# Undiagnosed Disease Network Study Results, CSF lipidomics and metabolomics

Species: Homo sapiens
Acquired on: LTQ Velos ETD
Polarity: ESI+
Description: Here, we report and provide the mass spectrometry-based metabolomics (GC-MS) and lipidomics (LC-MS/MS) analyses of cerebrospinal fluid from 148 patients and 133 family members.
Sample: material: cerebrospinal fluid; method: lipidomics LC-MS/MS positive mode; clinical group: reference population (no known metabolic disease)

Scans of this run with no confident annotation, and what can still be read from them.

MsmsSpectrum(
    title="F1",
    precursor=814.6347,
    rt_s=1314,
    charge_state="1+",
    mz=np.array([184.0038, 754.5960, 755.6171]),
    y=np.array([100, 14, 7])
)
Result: Ion formula probably C46H89NO8P+. (p = 0.63)

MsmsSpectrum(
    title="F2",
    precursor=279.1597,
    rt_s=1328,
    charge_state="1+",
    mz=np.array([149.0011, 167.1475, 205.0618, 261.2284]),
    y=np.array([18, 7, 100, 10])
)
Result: The ion is C16H23O4+. This scan alone may not settle the call. Some main peaks are unassigned, so the spectrum may be mixed.

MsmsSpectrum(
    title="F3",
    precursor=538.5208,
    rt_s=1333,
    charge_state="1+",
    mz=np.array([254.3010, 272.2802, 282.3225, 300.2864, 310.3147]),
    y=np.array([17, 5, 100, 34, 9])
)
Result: Ion formula probably C34H68NO3+. Some main peaks are unassigned, so the spectrum may be mixed.

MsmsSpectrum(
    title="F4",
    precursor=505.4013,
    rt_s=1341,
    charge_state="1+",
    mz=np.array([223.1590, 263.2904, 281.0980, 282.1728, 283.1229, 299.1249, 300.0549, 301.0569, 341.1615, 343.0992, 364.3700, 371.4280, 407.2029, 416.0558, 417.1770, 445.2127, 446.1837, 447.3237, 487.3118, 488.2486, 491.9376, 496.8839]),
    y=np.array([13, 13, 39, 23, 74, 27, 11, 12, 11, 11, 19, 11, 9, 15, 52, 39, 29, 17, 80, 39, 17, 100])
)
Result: Ion formula probably C30H53N2O4+. This scan alone may not settle the call.

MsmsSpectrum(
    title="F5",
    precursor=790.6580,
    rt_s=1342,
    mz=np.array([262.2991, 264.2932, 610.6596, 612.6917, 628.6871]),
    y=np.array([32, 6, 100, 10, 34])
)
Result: The ion is C48H88NO7+. This scan alone may not settle the call.

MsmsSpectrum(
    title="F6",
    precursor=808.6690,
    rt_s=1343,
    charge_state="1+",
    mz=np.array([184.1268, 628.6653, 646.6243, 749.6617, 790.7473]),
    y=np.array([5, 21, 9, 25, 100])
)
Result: Ion formula probably C48H90NO8+. This scan alone may not settle the call. Some main peaks are unassigned, so the spectrum may be mixed.

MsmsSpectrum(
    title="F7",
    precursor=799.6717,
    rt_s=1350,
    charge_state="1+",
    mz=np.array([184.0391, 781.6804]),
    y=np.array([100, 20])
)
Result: Ion formula probably C46H92N2O6P+. (p = 0.86).
Fragment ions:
  184.0391 C11H6NO2+

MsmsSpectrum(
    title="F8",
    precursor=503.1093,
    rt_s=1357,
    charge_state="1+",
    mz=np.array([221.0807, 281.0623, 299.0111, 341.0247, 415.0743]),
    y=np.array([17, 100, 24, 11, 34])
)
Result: Reads as siloxane background ion. This scan alone may not settle the call. (p = 0.93)

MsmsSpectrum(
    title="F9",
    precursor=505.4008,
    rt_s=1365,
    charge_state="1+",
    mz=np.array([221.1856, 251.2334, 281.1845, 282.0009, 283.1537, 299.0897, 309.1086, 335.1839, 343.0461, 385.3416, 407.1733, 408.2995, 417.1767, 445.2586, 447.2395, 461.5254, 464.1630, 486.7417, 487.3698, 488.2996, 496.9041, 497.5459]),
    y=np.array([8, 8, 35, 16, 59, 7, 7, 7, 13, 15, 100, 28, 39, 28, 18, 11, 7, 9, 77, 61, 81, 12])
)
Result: Ion formula probably C30H53N2O4+. This scan alone may not settle the call.

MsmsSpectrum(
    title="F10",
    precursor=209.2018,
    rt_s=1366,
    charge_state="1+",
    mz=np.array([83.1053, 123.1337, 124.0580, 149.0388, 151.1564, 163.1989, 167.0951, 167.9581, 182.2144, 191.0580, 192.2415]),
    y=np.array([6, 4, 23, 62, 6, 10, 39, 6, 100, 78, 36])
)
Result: The ion is C13H25N2+. This scan alone may not settle the call.

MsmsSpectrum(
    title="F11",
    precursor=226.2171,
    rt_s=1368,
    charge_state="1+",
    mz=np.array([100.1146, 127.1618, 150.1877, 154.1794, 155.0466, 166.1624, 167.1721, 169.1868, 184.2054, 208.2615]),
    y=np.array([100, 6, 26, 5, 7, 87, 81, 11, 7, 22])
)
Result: Ion formula probably C14H28NO+. This scan alone may not settle the call.

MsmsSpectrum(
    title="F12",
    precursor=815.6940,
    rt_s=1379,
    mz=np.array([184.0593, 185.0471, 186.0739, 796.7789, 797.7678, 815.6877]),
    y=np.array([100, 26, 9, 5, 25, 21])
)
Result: Ion formula probably C47H94N2O6P+. The selected precursor is its M+2 isotope peak.

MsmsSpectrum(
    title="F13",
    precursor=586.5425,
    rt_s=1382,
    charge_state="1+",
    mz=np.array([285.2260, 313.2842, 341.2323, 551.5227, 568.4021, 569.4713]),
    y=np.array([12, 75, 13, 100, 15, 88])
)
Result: Ion formula probably C35H72NO5+. Some main peaks are unassigned, so the spectrum may be mixed.

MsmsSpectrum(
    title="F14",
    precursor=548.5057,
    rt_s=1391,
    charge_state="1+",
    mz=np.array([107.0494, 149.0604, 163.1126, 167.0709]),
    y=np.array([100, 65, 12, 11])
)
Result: Likely Irganox 1076, CCCCCCCCCCCCCCCCCCOC(=O)CCc1cc(C(C)(C)C)c(O)c(C(C)(C)C)c1 or a close isomer (C35H62O3, [M+NH4]+). Likely class: Fatty Acyls. (p = 0.81).
Structure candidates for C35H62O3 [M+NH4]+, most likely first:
  0.81 Irganox 1076, CCCCCCCCCCCCCCCCCCOC(=O)CCc1cc(C(C)(C)C)c(O)c(C(C)(C)C)c1
  0.19 something else
Fragment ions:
  107.0494 C7H7O+
  149.0604 C9H9O2+
  163.1126 C11H15O+
  167.0709 C9H11O3+

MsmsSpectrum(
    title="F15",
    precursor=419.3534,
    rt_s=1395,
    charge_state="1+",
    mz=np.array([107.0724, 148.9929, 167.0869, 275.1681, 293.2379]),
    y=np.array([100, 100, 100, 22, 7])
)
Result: Ion formula probably C27H47O3+. This scan alone may not settle the call. Some main peaks are unassigned, so the spectrum may be mixed.

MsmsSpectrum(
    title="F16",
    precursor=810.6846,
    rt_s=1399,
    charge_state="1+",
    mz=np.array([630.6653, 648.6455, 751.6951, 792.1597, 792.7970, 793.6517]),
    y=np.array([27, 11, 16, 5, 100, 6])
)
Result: Ion formula probably C48H92NO8+. This scan alone may not settle the call. Some main peaks are unassigned, so the spectrum may be mixed.

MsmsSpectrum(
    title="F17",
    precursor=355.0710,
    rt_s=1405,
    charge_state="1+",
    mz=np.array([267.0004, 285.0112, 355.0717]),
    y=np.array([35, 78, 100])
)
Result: Reads as siloxane background ion. (p = 0.95)

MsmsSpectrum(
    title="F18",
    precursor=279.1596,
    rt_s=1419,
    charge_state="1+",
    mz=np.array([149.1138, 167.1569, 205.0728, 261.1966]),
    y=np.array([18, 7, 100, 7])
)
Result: The ion is C16H23O4+. This scan alone may not settle the call. Some main peaks are unassigned, so the spectrum may be mixed.

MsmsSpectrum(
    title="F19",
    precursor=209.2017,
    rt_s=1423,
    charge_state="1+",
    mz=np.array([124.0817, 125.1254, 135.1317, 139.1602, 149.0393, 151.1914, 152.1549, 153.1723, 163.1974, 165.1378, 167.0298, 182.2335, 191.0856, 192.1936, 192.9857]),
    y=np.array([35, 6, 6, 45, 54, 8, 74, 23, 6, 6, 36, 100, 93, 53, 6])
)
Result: The ion is C13H25N2+. This scan alone may not settle the call.

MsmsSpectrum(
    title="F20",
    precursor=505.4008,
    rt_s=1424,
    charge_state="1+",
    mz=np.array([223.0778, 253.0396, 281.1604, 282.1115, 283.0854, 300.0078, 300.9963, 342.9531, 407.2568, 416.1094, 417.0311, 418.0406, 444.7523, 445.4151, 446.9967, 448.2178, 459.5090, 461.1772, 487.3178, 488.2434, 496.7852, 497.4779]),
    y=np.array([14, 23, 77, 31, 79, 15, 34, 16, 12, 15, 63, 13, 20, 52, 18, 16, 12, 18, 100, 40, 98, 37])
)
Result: Ion formula probably C30H53N2O4+. This scan alone may not settle the call.

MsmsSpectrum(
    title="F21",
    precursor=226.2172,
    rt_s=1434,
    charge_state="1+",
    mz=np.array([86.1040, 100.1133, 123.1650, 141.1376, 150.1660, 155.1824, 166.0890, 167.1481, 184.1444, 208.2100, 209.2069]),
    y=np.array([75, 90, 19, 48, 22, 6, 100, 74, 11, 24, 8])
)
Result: The ion is C14H28NO+. This scan alone may not settle the call.

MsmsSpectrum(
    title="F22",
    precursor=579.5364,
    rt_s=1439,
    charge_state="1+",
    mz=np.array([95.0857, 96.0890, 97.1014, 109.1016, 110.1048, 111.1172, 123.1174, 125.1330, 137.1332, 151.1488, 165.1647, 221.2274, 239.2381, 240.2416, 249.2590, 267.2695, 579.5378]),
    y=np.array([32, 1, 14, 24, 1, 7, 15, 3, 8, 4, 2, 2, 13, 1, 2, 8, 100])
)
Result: Ion formula probably C37H71O4+.
Fragment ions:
  95.0857 C7H11+
  97.1014 C7H13+
  109.1016 C8H13+
  111.1172 C8H15+
  123.1174 C9H15+
  125.1330 C9H17+
  137.1332 C10H17+
  151.1488 C11H19+
  165.1647 C12H21+
  221.2274 C16H29+
  239.2381 C16H31O+
  249.2590 C18H33+
  267.2695 C18H35O+
  579.5378 precursor
